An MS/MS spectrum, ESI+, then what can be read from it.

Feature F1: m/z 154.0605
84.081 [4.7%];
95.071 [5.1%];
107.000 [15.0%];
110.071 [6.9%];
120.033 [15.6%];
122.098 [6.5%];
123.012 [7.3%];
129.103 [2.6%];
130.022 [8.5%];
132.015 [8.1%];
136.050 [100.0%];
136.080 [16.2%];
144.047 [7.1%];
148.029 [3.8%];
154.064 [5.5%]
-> Composition C6H8N3O2+; not identified further. This scan alone may not settle the call. Retention 0.3 min.

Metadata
MS platform: maXis
Run type: pooled QC
Data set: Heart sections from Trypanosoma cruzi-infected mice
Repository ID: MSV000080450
